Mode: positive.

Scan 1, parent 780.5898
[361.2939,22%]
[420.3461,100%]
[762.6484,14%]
Best ion formula, uncertain: C45H83NO7P+. A better scan would help confirm this. Estimated probability 0.69. Observed at 1386 s.
Peak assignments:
- m/z 420.3461 C26H46NO3+

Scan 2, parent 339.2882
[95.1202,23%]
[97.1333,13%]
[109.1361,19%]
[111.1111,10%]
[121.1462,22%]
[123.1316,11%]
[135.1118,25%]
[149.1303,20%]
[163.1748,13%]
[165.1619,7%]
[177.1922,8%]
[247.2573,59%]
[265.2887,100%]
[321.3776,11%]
The ion is C21H39O3+. A better scan would help confirm this. Observed at 1401 s.

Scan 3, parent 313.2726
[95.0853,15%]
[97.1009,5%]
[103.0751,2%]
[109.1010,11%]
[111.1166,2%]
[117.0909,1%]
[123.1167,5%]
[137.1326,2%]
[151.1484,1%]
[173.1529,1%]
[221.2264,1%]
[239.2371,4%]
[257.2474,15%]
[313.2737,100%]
Likely the lipid MG 16:0 (C19H38O4, [M+H-H2O]+). Estimated probability 0.74. Observed at 1401 s.
Peak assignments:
- m/z 95.0853 C7H11+
- m/z 97.1009 C7H13+
- m/z 103.0751 C5H11O2+
- m/z 109.1010 C8H13+
- m/z 111.1166 C8H15+
- m/z 117.0909 C6H13O2+
- m/z 123.1167 C9H15+
- m/z 137.1326 C10H17+
- m/z 151.1484 C11H19+
- m/z 173.1529 C10H21O2+
- m/z 221.2264 C16H29+ (loss of C3H8O3)
- m/z 239.2371 C16H31O+ (loss of C3H6O2)
- m/z 257.2474 C16H33O2+ (loss of C3H4O)
- m/z 313.2737 precursor

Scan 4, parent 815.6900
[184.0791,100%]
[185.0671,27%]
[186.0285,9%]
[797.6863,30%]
Best ion formula, uncertain: C47H94N2O6P+. What was isolated is the M+2 isotope of that ion. Observed at 1407 s.

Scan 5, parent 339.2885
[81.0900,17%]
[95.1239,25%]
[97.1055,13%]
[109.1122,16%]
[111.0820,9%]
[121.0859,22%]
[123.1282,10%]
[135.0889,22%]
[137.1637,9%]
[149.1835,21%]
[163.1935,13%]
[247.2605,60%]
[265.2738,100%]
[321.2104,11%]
Best ion formula, uncertain: C21H39O3+. A better scan would help confirm this. Observed at 1410 s.

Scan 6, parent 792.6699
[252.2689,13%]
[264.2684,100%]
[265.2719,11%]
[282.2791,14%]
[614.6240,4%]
Likely the lipid HexCer 42:2;O2 (C48H91NO8, [M+H-H2O]+). Estimated probability 0.81. Observed at 1410 s.
Peak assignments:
- m/z 252.2689 C17H34N+
- m/z 264.2684 C18H34N+
- m/z 282.2791 C18H36NO+
- m/z 614.6240 C42H80NO+

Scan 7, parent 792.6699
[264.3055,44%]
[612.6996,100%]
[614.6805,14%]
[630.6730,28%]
The ion is C48H90NO7+. A better scan would help confirm this. Much of the strong signal is not assigned to this ion. Observed at 1410 s.

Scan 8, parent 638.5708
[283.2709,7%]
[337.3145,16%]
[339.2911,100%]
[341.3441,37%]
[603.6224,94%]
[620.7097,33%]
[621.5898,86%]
The ion is C39H76NO5+. Much of the strong signal is not assigned to this ion. Observed at 1412 s.

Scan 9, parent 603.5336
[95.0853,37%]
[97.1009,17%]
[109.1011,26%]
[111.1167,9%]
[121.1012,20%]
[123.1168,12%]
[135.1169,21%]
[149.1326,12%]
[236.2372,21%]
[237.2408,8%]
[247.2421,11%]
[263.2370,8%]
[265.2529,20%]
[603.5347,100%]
Ion C39H71O4+, likely [M+H-H2O]+ of C39H72O5; structure open. Class: Glycerolipids. Estimated probability 0.87. Observed at 1412 s.
Peak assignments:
- m/z 95.0853 C7H11+
- m/z 97.1009 C7H13+
- m/z 109.1011 C8H13+
- m/z 111.1167 C8H15+
- m/z 121.1012 C9H13+
- m/z 123.1168 C9H15+
- m/z 135.1169 C10H15+
- m/z 149.1326 C11H17+
- m/z 247.2421 C18H31+
- m/z 263.2370 C18H31O+
- m/z 265.2529 C18H33O+
- m/z 603.5347 precursor

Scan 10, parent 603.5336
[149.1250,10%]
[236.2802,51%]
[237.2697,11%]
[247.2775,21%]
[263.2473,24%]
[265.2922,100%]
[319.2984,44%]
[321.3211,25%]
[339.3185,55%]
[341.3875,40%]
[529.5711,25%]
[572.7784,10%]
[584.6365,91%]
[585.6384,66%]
Best ion formula, uncertain: C39H71O4+. Observed at 1412 s.

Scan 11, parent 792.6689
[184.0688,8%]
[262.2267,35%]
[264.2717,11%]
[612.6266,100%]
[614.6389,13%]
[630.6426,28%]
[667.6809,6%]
Tentatively the lipid HexCer 42:2;O2 (C48H91NO8, [M+H-H2O]+). Estimated probability 0.66. Observed at 1424 s.
Peak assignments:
- m/z 612.6266 C39H82NO3+

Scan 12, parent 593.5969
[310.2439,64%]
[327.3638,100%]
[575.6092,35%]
Best ion formula, uncertain: C38H77N2O2+. A better scan would help confirm this. Observed at 1438 s.

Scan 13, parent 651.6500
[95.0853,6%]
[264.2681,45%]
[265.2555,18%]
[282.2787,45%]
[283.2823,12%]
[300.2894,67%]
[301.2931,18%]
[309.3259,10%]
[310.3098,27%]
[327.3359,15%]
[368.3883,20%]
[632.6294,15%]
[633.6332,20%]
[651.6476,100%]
Likely inorganic or metal-containing ion. A better scan would help confirm this. Estimated probability 0.78. Observed at 1440 s.

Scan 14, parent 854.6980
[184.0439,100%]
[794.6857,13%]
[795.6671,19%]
Best ion formula, uncertain: C50H97NO7P+. A better scan would help confirm this. Estimated probability 0.79. Observed at 1448 s.

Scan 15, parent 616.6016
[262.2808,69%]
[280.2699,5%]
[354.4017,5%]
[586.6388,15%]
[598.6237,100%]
Likely inorganic or metal-containing ion. Estimated probability 0.80. Observed at 1453 s.

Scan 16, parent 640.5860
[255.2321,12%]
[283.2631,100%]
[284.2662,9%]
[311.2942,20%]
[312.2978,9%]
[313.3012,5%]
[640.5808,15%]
Best ion formula, uncertain: C39H78NO5+. Observed at 1460 s.
Peak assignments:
- m/z 255.2321 C16H31O2+
- m/z 283.2631 C18H35O2+
- m/z 311.2942 C20H39O2+
- m/z 640.5808 precursor

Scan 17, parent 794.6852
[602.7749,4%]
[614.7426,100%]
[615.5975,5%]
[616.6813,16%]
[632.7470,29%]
The ion is C48H92NO7+. A better scan would help confirm this. Much of the strong signal is not assigned to this ion. Observed at 1466 s.

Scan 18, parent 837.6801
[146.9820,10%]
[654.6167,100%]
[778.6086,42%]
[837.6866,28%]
Likely the lipid SM 42:1;O2 (C47H95N2O6P, [M+Na]+). Estimated probability 0.83. Observed at 1467 s.
Peak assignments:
- m/z 146.9820 C2H5NaO4P+
- m/z 778.6086 C44H86NNaO6P+ (loss of C3H9N)
- m/z 837.6866 precursor

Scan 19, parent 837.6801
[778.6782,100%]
Best ion formula, uncertain: C47H95N2NaO6P+. This ion alone may not settle the call. Observed at 1467 s.

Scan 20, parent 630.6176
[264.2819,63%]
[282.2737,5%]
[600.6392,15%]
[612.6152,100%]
Best ion formula, uncertain: C42H80NO2+. A better scan would help confirm this. Observed at 1468 s.

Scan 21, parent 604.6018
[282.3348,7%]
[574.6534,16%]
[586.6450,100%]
The ion is C40H78NO2+. A better scan would help confirm this. Much of the strong signal is not assigned to this ion. Observed at 1471 s.

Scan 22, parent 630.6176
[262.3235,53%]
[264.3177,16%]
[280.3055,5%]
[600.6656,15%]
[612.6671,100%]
The ion is C42H80NO2+. A better scan would help confirm this. Much of the strong signal is not assigned to this ion. Observed at 1477 s.

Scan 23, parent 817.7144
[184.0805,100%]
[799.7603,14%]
The ion is C47H98N2O6P+. A better scan would help confirm this. Observed at 1478 s.

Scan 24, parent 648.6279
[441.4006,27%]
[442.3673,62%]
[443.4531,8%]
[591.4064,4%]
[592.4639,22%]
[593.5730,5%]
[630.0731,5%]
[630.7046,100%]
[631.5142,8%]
Best ion formula, uncertain: C42H82NO3+. A better scan would help confirm this. Observed at 1480 s.

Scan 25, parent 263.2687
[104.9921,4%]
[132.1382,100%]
Best ion formula, uncertain: C14H35N2O2+. Estimated probability 0.74. Observed at 1493 s.
Peak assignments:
- m/z 132.1382 C7H18NO+

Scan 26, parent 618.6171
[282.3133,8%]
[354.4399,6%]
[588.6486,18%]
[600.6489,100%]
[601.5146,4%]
Likely inorganic or metal-containing ion. Estimated probability 0.80. Observed at 1495 s.

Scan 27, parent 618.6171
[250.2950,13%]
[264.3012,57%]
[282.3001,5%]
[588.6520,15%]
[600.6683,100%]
The ion is C41H80NO2+. A better scan would help confirm this. Much of the strong signal is not assigned to this ion. Observed at 1503 s.

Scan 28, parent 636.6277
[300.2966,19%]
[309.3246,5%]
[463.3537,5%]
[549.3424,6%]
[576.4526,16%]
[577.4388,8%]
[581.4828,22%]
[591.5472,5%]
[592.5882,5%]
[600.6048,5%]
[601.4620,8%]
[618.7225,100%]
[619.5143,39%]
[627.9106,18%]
Best ion formula, uncertain: C41H82NO3+. Observed at 1504 s.

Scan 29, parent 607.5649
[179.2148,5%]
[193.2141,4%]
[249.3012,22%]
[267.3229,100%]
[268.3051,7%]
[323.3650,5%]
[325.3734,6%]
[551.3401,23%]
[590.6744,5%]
Best ion formula, uncertain: C39H75O4+. A better scan would help confirm this. Observed at 1505 s.

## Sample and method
MS platform: LTQ Velos ETD
Run type: pooled QC
Method: LC-MS/MS lipidomics, positive mode
Title: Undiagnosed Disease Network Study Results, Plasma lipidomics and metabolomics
